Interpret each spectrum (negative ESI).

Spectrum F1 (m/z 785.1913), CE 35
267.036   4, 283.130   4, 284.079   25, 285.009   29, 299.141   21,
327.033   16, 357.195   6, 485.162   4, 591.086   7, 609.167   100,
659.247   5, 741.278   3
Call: Best ion formula, uncertain: C37H37O19-. Elutes at 2255 s.

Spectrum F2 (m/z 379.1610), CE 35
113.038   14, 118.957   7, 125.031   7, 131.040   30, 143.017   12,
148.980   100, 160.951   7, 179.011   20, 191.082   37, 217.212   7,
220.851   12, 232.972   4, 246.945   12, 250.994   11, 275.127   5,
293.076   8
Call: Best ion formula, uncertain: C16H27O10-. Another ion of the same compound would help confirm this. Some main peaks are unassigned, so the spectrum may be mixed. Elutes at 2191 s.

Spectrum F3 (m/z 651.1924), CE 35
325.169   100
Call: Best ion formula, uncertain: C30H35O16-. A better scan would help confirm this. Some main peaks are unassigned, so the spectrum may be mixed. Elutes at 2211 s.

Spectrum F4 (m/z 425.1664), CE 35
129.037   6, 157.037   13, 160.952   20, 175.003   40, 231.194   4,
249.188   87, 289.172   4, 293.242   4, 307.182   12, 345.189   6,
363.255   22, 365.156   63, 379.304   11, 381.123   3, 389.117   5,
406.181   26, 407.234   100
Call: Best ion formula, uncertain: C17H29O12-. A better scan would help confirm this. Some main peaks are unassigned, so the spectrum may be mixed. Elutes at 2173 s.

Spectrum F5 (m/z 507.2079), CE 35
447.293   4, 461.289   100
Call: Ion formula C22H35O13-; adduct and structure open. A better scan would help confirm this. Some main peaks are unassigned, so the spectrum may be mixed. Elutes at 2251 s.

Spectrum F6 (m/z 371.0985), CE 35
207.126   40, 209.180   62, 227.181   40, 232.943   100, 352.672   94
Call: Best ion formula, uncertain: C16H19O10-. Another ion of the same compound would help confirm this. Some main peaks are unassigned, so the spectrum may be mixed. Elutes at 2232 s.

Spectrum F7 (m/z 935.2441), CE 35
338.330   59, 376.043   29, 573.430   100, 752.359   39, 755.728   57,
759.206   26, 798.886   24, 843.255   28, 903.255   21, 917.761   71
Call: Best ion formula, uncertain: C42H47O24-. Some main peaks are unassigned, so the spectrum may be mixed. Elutes at 2212 s.

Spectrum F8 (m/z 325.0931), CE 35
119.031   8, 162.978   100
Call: Best ion formula, uncertain: C15H17O8-. A better scan would help confirm this. Some main peaks are unassigned, so the spectrum may be mixed. Elutes at 2207 s.

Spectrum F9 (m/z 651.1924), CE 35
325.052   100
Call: Ion formula C30H35O16-; adduct and structure open. Elutes at 2217 s.

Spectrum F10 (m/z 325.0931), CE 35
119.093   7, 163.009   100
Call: Best ion formula, uncertain: C15H17O8-. A better scan would help confirm this. Some main peaks are unassigned, so the spectrum may be mixed. Elutes at 2243 s.

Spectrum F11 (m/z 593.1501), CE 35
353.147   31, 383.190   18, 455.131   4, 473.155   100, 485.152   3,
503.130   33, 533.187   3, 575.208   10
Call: Ion formula C27H29O15-; adduct and structure open. A better scan would help confirm this. Some main peaks are unassigned, so the spectrum may be mixed. Elutes at 2254 s.

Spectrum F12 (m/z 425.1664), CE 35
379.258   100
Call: Ion formula C17H29O12-; adduct and structure open. A better scan would help confirm this. Some main peaks are unassigned, so the spectrum may be mixed. Elutes at 2196 s.

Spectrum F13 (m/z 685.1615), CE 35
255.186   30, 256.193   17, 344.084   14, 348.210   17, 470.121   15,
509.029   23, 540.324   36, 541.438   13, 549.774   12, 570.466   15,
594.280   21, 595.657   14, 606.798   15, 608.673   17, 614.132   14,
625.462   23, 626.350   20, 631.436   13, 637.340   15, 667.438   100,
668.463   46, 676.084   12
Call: Best ion formula, uncertain: C29H33O19-. A better scan would help confirm this. Some main peaks are unassigned, so the spectrum may be mixed. Elutes at 2244 s.

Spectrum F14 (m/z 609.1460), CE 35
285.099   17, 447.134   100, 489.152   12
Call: Best ion formula, uncertain: C27H29O16-. A better scan would help confirm this. Elutes at 2211 s.

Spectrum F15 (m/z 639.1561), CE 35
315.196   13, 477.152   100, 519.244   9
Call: Best ion formula, uncertain: C28H31O17-. Another ion of the same compound would help confirm this. Elutes at 2237 s.

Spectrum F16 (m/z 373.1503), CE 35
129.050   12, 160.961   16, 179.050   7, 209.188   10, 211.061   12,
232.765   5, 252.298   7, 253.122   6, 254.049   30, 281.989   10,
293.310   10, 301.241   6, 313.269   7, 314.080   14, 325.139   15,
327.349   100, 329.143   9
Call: Best ion formula, uncertain: C17H25O9-. A better scan would help confirm this. Some main peaks are unassigned, so the spectrum may be mixed. Elutes at 2248 s.

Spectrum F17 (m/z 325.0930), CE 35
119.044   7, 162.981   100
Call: Best ion formula, uncertain: C15H17O8-. A better scan would help confirm this. Some main peaks are unassigned, so the spectrum may be mixed. Elutes at 2240 s.

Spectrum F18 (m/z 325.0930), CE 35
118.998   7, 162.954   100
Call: Best ion formula, uncertain: C15H17O8-. A better scan would help confirm this. Some main peaks are unassigned, so the spectrum may be mixed. Elutes at 2237 s.

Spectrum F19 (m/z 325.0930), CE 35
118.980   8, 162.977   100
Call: Best ion formula, uncertain: C15H17O8-. A better scan would help confirm this. Some main peaks are unassigned, so the spectrum may be mixed. Elutes at 2211 s.

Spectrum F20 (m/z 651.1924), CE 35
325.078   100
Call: Best ion formula, uncertain: C30H35O16-. A better scan would help confirm this. Elutes at 2220 s.
Annotated peaks: 325.078 = C11H17O11-

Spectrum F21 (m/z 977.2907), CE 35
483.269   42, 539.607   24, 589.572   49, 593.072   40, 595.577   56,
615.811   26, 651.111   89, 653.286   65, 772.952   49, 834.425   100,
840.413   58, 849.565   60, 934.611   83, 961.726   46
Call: Best ion formula, uncertain: C45H53O24-. A better scan would help confirm this. Some main peaks are unassigned, so the spectrum may be mixed. Elutes at 2224 s.

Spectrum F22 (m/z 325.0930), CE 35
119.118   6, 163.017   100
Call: Best ion formula, uncertain: C15H17O8-. May be an in-source fragment. Some main peaks are unassigned, so the spectrum may be mixed. Elutes at 2214 s.

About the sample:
Listed for the study as a whole: Petroselinum crispum, blank sample
Instrument: LTQ-FT (Thermo Fisher Scientific)
This injection: tissue: shoot; treatment: greenhouse grown; cultivar: Paramount; organism: Petroselinum crispum
Project: LC-MS analysis of parsley
